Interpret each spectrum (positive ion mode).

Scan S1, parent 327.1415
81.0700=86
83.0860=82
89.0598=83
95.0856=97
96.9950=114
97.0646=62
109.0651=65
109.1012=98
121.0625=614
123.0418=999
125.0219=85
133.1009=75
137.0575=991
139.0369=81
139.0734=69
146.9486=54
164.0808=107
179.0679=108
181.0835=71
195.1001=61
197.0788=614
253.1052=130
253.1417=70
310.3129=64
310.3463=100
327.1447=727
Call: Formula candidates: C14H24NaO7+ (92% of fragment height). Small ions: 133.1009 C10H13+, 109.1012 C8H13+, 109.0651 C7H9O+, 95.0856 C7H11+, 89.0598 C4H9O2+, 83.0860 C6H11+, 81.0700 C6H9+. Observed at 603 s.

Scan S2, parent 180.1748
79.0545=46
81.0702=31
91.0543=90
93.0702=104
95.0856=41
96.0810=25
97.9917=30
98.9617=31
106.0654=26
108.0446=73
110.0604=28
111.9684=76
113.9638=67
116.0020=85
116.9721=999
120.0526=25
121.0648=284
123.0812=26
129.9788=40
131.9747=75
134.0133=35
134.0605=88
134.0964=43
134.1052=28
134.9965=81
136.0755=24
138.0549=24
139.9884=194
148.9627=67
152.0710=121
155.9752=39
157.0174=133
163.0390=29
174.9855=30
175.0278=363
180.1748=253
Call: Ion formula probably C12H22N+. May be an in-source fragment. Much of the strong signal is not assigned to this ion. Observed at 599 s.

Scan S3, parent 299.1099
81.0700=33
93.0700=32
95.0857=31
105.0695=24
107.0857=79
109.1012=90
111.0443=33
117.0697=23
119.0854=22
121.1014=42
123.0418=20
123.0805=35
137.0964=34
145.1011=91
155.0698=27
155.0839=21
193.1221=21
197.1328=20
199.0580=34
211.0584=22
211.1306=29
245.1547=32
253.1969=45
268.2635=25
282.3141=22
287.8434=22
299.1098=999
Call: Ion formula probably C12H20NaO7+. This spectrum alone may not be enough to confirm it. Estimated probability 0.67. Observed at 594 s.
Fragment ions: 81.0700 = C6H9+ | 93.0700 = C7H9+ | 95.0857 = C7H11+ | 105.0695 = C8H9+ (C4H11NaO7 lost) | 107.0857 = C8H11+ (C4H9NaO7 lost) | 109.1012 = C8H13+ (C4H7NaO7 lost) | 111.0443 = C6H7O2+ (C6H13NaO5 lost) | 117.0697 = C9H9+ (C3H11NaO7 lost) | 119.0854 = C9H11+ (C3H9NaO7 lost) | 121.1014 = C9H13+ (C3H7NaO7 lost) | 123.0418 = C5H8NaO2+ (C7H12O5 lost) | 123.0805 = C8H11O+ (C4H9NaO6 lost) | 137.0964 = C9H13O+ (C3H7NaO6 lost) | 145.1011 = C11H13+ (CH7NaO7 lost) | 155.0698 = C8H11O3+ (C4H9NaO4 lost) | 199.0580 = C7H12NaO5+ (C5H8O2 lost) | 211.0584 = C8H12NaO5+ (C4H8O2 lost) | 211.1306 = C10H20NaO3+ (C2O4 lost) | 299.1098 = C12H20NaO7+ precursor
Chance of each structure for C12H20O7 [M+Na]+: 3R-[3R-(3R-Hydroxybutyryloxy)-butyryloxy)buteric acid, CC(O)CC(=O)OC(C)CC(=O)OC(C)CC(=O)O 35% | none of these 65%

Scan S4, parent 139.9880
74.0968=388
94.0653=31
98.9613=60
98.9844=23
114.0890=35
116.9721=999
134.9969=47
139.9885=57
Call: Reads as inorganic or metal-containing ion. Estimated probability 0.80. Observed at 599 s.

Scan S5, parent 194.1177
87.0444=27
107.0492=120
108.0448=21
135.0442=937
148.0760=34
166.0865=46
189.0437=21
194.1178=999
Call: Tentatively (4-carboxyphenyl)methyl-trimethylazanium, C[N+](C)(C)Cc1ccc(C(=O)O)cc1 or a related isomer (C11H16NO2, [M]+). Estimated probability 0.51. Observed at 597 s.
Fragment ions: 107.0492 = C7H7O+ (C4H9NO lost) | 135.0442 = C8H7O2+ (C3H9N lost) | 166.0865 = C9H12NO2+ (C2H4 lost) | 194.1178 = C11H16NO2+ precursor
Chance of each structure for C11H16NO2 [M]+: (4-carboxyphenyl)methyl-trimethylazanium, C[N+](C)(C)Cc1ccc(C(=O)O)cc1 45% | (3-carboxyphenyl)methyl-trimethylazanium, C[N+](C)(C)Cc1cccc(C(=O)O)c1 6% | none of these 49%

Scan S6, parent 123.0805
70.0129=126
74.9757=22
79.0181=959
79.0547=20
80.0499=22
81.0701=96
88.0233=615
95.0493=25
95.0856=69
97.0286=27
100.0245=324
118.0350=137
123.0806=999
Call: The ion is C8H11O+. A better scan would help confirm this. Observed at 598 s.

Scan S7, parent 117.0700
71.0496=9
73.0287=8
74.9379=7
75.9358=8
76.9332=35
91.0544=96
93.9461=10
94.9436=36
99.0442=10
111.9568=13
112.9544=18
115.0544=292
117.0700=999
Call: The ion is C9H9+. Observed at 598 s.

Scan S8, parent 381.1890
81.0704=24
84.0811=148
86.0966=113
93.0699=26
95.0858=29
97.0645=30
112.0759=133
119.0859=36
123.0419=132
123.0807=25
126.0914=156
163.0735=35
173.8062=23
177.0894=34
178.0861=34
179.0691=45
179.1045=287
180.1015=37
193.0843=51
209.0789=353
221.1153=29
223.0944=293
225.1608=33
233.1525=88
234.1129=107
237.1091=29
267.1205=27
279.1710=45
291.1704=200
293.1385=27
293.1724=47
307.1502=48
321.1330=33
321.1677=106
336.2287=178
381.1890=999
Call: Mass differences fit C2H4O2 to 321.1677. Small ions: 123.0807 C8H11O+, 119.0859 C9H11+, 112.0759 C6H10NO+, 95.0858 C7H11+, 93.0699 C7H9+, 86.0966 C5H12N+, 84.0811 C5H10N+, 81.0704 C6H9+. Observed at 595 s.

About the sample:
MS platform: Q Exactive
Run details: method: Scherzo column, positive ESI, Q Exactive; run type: blank
Study: Tomato Endophyte Positive Mode
MassIVE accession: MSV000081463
